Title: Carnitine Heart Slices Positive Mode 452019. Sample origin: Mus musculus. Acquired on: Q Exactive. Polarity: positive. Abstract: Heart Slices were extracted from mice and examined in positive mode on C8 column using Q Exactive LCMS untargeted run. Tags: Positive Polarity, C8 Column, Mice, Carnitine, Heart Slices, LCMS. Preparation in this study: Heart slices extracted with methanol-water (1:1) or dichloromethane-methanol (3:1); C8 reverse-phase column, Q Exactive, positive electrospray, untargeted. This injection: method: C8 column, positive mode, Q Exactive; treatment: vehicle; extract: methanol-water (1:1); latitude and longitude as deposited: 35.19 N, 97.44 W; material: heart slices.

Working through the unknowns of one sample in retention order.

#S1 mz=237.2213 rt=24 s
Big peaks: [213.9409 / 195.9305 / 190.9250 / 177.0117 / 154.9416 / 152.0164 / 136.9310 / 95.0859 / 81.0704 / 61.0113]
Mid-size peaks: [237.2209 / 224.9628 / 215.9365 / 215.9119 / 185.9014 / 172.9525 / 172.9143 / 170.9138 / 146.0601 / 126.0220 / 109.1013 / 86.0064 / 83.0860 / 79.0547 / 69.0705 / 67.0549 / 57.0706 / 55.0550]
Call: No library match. No formula scored well. Small ions: 109.1013 C8H13+, 95.0859 C7H11+, 83.0860 C6H11+, 81.0704 C6H9+, 79.0547 C6H7+, 69.0705 C5H9+, 67.0549 C5H7+, 57.0706 C4H9+, 55.0550 C4H7+.

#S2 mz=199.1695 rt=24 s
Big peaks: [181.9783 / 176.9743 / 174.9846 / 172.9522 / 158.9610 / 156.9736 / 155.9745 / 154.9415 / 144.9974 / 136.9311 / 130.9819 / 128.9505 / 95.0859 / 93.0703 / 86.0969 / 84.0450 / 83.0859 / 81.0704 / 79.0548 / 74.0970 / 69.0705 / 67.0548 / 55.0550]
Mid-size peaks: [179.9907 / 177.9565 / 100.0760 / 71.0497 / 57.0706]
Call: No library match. No formula scored well. Small ions: 95.0859 C7H11+, 83.0859 C6H11+, 81.0704 C6H9+, 71.0497 C4H7O+, 69.0705 C5H9+, 67.0548 C5H7+, 57.0706 C4H9+, 55.0550 C4H7+.

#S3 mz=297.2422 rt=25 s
Big peaks: [166.0723 / 136.0618]
Mid-size peaks: [279.2319 [C18H31O2+ (loss of H2O)] / 181.9791 / 137.0456 / 109.1014 [C8H13+] / 107.0858 [C8H11+] / 95.0859 [C7H11+] / 93.0701 [C7H9+] / 83.0861 [C6H11+] / 81.0704 [C6H9+] / 71.0861 [C5H11+] / 69.0704 [C5H9+] / 67.0549 [C5H7+] / 57.0706 [C4H9+] / 55.0549 [C4H7+]]
Small peaks: [272.8860 / 199.9897 / 188.9241 / 149.0455 / 123.1171 [C9H15+] / 121.1012 [C9H13+] / 120.0806 / 97.1012 [C7H13+] / 97.0650 [C6H9O+] / 91.0545 [C7H7+] / 84.0448 / 79.0547 [C6H7+]]
Call: Best ion formula, uncertain: C18H33O3+. Confidence 0.69.

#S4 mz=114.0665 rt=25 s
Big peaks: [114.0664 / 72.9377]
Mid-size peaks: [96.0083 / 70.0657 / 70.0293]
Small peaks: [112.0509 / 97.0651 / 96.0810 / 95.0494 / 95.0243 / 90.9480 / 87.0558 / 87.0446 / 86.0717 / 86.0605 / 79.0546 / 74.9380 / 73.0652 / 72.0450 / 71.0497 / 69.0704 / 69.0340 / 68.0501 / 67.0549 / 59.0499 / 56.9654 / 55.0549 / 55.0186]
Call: Best ion formula, uncertain: C4H8N3O+.

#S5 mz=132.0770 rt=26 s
Big peaks: [132.0767 [C4H10N3O2+ (precursor)] / 90.0553 [C3H8NO2+ (loss of CH2N2)] / 86.0968]
Small peaks: [122.0190 / 114.0662 / 113.9640 / 91.0586 / 90.9035 / 87.1001 / 87.0558 [C3H7N2O+ (loss of CH3NO)] / 84.0448 / 74.0242 / 69.0704]
Call: Likely Creatine, CN(CC(=O)O)C(=N)N (C4H9N3O2, [M+H]+). Confidence 0.87.
Possible structures for C4H9N3O2 [M+H]+ (probability): Creatine, CN(CC(=O)O)C(=N)N 87%; something else 13%

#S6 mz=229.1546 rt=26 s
Big peaks: [229.1544 [C11H21N2O3+ (precursor)]]
Mid-size peaks: [142.0862 [C7H12NO2+ (loss of C4H9NO)] / 70.0657 [C4H8N+]]
Small peaks: [206.8903 / 170.9138 / 170.0809 [C8H12NO3+ (loss of C3H9N)] / 156.0400 / 154.9410 / 143.0897 / 124.0757 [C7H10NO+] / 116.0708 / 114.0915 [C6H12NO+] / 114.0551 [C5H8NO2+] / 113.9638 / 112.0505 / 96.0812 / 85.0288 / 81.0703 / 71.0690 / 68.0501 / 60.0815 [C3H10N+] / 59.0736 / 58.0658 [C3H8N+]]
Call: [M]+ of C11H21N2O3; best candidate, uncertain: Tmap, CC(C(=O)N1CCCC1C(=O)[O-])[N+](C)(C)C. Class: Carboxylic acids and derivatives. Confidence 0.70.
Possible structures for C11H20N2O3 [M]+ (probability): Tmap, CC(C(=O)N1CCCC1C(=O)[O-])[N+](C)(C)C 70%; something else 30%

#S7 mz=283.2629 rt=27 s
Big peaks: [153.0405 / 150.0773 / 137.0458 / 69.0705 [C5H9+] / 57.0706 [C4H9+]]
Mid-size peaks: [265.0079 / 247.2415 / 154.9415 / 154.0246 / 152.0567 / 135.1169 [C10H15+] / 120.9661 / 109.1013 [C8H13+] / 107.0859 [C8H11+] / 97.1015 [C7H13+] / 95.0858 [C7H11+] / 93.0703 [C7H9+] / 85.1014 [C6H13+] / 83.0860 [C6H11+] / 81.0703 [C6H9+] / 71.0861 [C5H11+] / 67.0548 [C5H7+] / 55.0549 [C4H7+]]
Small peaks: [185.0416 / 136.0615 / 121.1013 [C9H13+] / 110.0348 / 97.0650 [C6H9O+]]
Call: Composition C18H35O2+; not identified further. Confidence 1.00.

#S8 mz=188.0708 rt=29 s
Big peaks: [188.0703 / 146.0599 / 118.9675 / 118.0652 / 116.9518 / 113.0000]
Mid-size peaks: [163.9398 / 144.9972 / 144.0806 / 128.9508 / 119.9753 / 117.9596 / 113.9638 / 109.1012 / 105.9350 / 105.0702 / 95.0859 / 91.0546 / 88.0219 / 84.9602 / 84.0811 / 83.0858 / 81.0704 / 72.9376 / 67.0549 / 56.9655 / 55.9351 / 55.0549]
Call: Best ion formula, uncertain: C11H10NO2+. Some main peaks are unassigned, so the spectrum may be mixed.

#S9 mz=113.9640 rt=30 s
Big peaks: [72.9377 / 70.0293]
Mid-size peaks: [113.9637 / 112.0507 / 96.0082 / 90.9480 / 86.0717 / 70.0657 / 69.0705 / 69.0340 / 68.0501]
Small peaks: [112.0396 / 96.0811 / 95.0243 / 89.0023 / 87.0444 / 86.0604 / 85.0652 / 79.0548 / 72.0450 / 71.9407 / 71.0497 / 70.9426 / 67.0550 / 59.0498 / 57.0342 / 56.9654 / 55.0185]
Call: Likely iron adduct ion: FeC2H4NO+. This scan alone may not settle the call. Confidence 0.95.

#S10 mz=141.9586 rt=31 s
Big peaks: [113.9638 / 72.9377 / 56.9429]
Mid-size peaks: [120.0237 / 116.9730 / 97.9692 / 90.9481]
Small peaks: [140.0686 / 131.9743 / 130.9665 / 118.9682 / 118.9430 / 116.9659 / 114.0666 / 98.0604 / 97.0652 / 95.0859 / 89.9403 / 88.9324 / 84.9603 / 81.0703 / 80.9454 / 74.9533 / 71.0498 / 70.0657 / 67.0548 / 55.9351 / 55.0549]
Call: Likely iron adduct ion: FeC3H4NO2+. Confidence 0.97.

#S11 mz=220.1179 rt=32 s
Big peaks: [220.1176 [C9H18NO5+ (precursor)] / 202.1072 [C9H16NO4+ (loss of H2O)] / 154.9416 / 136.9311 / 90.0553 [C3H8NO2+]]
Mid-size peaks: [197.9518 / 184.0967 [C9H14NO3+ (loss of 2 H2O)] / 175.0866 / 172.9526 / 124.0757 [C7H10NO+ (loss of C2H8O4)] / 116.0342 [C4H6NO3+ (piece *C(=O)NCCC(=O)O)] / 98.0240 [C4H4NO2+] / 85.0653 [C5H9O+] / 72.0449 [C3H6NO+]]
Small peaks: [195.9699 / 195.9364 / 177.9576 / 158.0600 / 142.0859 [C7H12NO2+ (loss of C2H6O3)] / 118.9205 / 103.0756 [C5H11O2+ (piece *C(O)C(C)(C)CO)] / 95.0495 [C6H7O+] / 70.0293 [C3H4NO+] / 69.0705 [C5H9+] / 67.0548 [C5H7+] / 59.0498 [C3H7O+] / 57.0705 [C4H9+] / 56.9655]
Call: Likely pantothenic acid, CC(C)(CO)C(O)C(=O)NCCC(=O)O (C9H17NO5, [M+H]+). Class: Organooxygen compounds. Confidence 0.86.
Possible structures for C9H17NO5 [M+H]+ (probability): pantothenic acid, CC(C)(CO)C(O)C(=O)NCCC(=O)O 86%; something else 14%

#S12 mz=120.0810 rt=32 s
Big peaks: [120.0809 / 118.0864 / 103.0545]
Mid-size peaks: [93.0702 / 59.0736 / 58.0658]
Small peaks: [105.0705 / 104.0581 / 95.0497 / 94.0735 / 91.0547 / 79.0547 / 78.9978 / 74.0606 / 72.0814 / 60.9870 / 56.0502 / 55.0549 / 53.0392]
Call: Composition C8H10N+; not identified further.

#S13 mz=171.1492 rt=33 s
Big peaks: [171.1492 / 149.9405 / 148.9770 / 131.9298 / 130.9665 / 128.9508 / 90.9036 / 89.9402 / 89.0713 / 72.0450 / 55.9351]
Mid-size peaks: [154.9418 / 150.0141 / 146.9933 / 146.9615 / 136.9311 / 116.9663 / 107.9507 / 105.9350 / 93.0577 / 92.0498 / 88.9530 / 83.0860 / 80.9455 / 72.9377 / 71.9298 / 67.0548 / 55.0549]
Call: Best ion formula, uncertain: C9H19N2O+. Another ion of the same compound would help confirm this. Some main peaks are unassigned, so the spectrum may be mixed.

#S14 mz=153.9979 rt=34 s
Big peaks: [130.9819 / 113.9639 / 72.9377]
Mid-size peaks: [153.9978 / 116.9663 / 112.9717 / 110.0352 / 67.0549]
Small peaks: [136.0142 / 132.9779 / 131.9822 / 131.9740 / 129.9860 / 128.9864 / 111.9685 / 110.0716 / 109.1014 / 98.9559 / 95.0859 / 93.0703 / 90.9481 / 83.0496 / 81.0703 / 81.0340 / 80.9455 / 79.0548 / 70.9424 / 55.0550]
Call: Reads as inorganic or metal-containing ion. This scan alone may not settle the call. Confidence 0.78.

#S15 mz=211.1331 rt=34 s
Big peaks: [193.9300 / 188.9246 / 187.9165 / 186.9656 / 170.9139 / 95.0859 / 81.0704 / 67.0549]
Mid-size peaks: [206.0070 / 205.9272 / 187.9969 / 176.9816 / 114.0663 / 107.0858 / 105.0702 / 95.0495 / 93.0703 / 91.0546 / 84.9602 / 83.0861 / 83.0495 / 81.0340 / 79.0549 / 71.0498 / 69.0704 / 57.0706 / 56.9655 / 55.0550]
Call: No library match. No formula scored well. Small ions: 107.0858 C8H11+, 105.0702 C8H9+, 95.0859 C7H11+, 95.0495 C6H7O+, 93.0703 C7H9+, 91.0546 C7H7+, 83.0861 C6H11+, 83.0495 C5H7O+, 81.0704 C6H9+, 81.0340 C5H5O+, 79.0549 C6H7+, 71.0498 C4H7O+, 69.0704 C5H9+, 67.0549 C5H7+, 57.0706 C4H9+, 55.0550 C4H7+. Possible markers: 91.0546 (benzyl or tropylium).

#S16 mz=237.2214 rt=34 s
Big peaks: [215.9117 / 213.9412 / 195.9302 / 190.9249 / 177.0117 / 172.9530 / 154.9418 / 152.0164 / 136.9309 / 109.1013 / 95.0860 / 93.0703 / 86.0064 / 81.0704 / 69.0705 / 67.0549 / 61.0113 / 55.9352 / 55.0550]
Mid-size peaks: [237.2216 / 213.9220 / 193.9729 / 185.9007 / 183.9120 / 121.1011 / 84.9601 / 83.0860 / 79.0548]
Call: Composition C16H29O+; not identified further. Some main peaks are unassigned, so the spectrum may be mixed.

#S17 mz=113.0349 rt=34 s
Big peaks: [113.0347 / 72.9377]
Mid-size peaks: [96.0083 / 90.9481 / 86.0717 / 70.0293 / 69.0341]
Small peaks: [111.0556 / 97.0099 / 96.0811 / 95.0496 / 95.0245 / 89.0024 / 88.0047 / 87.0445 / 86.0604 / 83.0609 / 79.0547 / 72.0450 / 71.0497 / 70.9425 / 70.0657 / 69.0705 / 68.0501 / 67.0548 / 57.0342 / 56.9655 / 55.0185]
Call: Composition C4H5N2O2+; not identified further.

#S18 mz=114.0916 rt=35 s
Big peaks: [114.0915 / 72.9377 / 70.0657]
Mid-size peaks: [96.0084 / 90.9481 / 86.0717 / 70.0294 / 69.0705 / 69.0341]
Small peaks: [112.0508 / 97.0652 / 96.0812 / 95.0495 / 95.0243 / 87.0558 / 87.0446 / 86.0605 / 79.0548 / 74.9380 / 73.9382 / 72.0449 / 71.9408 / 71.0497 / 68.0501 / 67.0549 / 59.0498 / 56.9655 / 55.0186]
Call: Likely formula C6H11NO ([M+H]+, ion C6H12NO+).

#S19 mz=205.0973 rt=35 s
Big peaks: [188.0706 [C11H10NO2+ (loss of NH3)] / 146.0600 [C9H8NO+ (loss of C2H5NO)] / 85.0289 [C4H5O2+]]
Mid-size peaks: [144.0809 [C10H10N+ (loss of CH3NO2)] / 118.0653 [C8H8N+ (piece *c1c[nH]c2ccccc12)] / 112.1123 / 60.0815]
Small peaks: [203.2223 / 199.9901 / 189.0742 / 181.9792 / 170.0598 [C11H8NO+ (loss of H2O + NH3)] / 163.9684 / 159.0917 [C10H11N2+ tryptophan immonium] / 147.0635 / 145.0495 / 144.1015 / 143.0735 / 142.0646 / 132.0808 [C9H10N+ (piece *Cc1c[nH]c2ccccc12)] / 129.1387 / 117.0699 / 91.0548 / 86.0322 / 84.0813 [C5H10N+] / 58.0658 / 57.0343 / 56.9655]
Call: Likely Tryptophan, NC(Cc1c[nH]c2ccccc12)C(=O)O (C11H12N2O2, [M+H]+). Class: Indoles and derivatives. Confidence 0.82.
Possible structures for C11H12N2O2 [M+H]+ (probability): Tryptophan, NC(Cc1c[nH]c2ccccc12)C(=O)O 82%; something else 18%
